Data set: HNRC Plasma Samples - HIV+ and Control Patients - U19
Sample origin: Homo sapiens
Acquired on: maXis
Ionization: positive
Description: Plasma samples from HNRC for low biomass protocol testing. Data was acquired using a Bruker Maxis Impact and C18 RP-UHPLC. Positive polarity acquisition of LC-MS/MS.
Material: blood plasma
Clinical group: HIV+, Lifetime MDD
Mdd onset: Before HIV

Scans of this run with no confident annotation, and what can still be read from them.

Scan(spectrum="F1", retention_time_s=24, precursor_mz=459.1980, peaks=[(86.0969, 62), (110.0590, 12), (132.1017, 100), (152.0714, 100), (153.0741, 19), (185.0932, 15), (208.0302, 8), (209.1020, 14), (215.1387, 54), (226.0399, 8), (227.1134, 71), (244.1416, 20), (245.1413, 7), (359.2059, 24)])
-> Low-mass fragments fit 132.1017 C6H14NO2+, 86.0969 C5H12N+. Often a marker: 86.0969 (leucine or isoleucine immonium); isomers are possible.

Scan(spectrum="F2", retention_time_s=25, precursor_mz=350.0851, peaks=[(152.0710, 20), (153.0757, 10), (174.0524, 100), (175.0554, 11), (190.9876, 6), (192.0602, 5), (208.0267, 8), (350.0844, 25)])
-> Mass differences fit C6H8O6 to 174.0524. [M+Na]+ of C14H17NO8; probably Acetaminophen glucuronide, CC(=O)Nc1ccc(OC2OC(C(=O)O)C(O)C(O)C2O)cc1 or a near isomer. Class: Organooxygen compounds. Another ion of the same compound would help confirm this.

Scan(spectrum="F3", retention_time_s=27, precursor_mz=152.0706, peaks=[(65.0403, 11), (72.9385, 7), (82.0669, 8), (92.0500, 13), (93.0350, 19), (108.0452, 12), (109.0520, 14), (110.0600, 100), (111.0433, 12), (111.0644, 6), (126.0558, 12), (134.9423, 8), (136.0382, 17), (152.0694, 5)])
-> Mass differences fit C2H2O to 110.0600, C2H4O2 to 92.0500. [M+H]+ of C8H9NO2, probably Acetaminophen, CC(=O)Nc1ccc(O)cc1. This scan alone may not settle the call.
Chance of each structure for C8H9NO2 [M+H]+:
- 0.86 Acetaminophen, CC(=O)Nc1ccc(O)cc1
- 0.14 something else

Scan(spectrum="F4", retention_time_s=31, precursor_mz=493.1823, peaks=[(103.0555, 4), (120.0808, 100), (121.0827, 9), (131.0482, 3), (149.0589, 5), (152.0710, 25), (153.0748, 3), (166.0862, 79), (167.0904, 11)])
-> Low-mass fragments fit 152.0710 C8H10NO2+, 120.0808 C8H10N+. Often a marker: 120.0808 (phenylalanine immonium); isomers are possible.

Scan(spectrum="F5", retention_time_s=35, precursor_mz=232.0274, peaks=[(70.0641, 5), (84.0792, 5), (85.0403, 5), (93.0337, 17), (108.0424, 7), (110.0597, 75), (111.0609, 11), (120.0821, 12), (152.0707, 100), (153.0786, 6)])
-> Mass differences fit SO3 to 152.0707. Fragment formulas: 152.0707 C8H10NO2+, 110.0597 C6H8NO+, 93.0337 C6H5O+. [M+H]+ of C8H9NO5S, probably Paracetamol sulfate, CC(=O)Nc1ccc(OS(=O)(=O)O)cc1. Class: Organic sulfuric acids and derivatives.
Chance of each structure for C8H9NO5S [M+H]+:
- 0.75 Paracetamol sulfate, CC(=O)Nc1ccc(OS(=O)(=O)O)cc1
- 0.25 something else

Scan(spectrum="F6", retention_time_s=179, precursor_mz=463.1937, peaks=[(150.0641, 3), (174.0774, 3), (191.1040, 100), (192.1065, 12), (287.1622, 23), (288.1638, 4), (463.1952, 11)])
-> Mass differences fit C6H8O6 to 287.1622. Main product ions: 287.1622 C14H19N6O+, 191.1040 C8H11N6+. [M+H]+ of C20H26N6O7; a weak lead is abacavir 5'-glucuronide, Nc1nc(NC2CC2)c2ncn(C3C=CC(COC4OC(C(=O)O)C(O)C(O)C4O)C3)c2n1 or something close to it. Class: Purine nucleosides.
Chance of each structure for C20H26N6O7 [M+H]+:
- 0.70 abacavir 5'-glucuronide, Nc1nc(NC2CC2)c2ncn(C3C=CC(COC4OC(C(=O)O)C(O)C(O)C4O)C3)c2n1
- 0.03 O=C(O)C1OC(Nc2nc(NC3CC3)c3ncn(C4C=CC(CO)C4)c3n2)C(O)C(O)C1O
- 0.27 something else

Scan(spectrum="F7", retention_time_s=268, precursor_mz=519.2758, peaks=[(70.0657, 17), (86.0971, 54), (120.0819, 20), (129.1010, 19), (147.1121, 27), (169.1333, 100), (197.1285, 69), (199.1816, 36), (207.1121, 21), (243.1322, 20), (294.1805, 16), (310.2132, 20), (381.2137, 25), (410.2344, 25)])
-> Low-mass fragments fit 169.1333 C9H17N2O+, 86.0971 C5H12N+, 70.0657 C4H8N+. Often a marker: 86.0971 (leucine or isoleucine immonium), 70.0657 (proline immonium); isomers are possible.

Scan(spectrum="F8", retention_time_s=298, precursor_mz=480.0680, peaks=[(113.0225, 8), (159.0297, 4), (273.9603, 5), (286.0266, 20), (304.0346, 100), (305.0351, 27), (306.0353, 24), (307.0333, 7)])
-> Mass differences fit C6H8O6 to 304.0346.
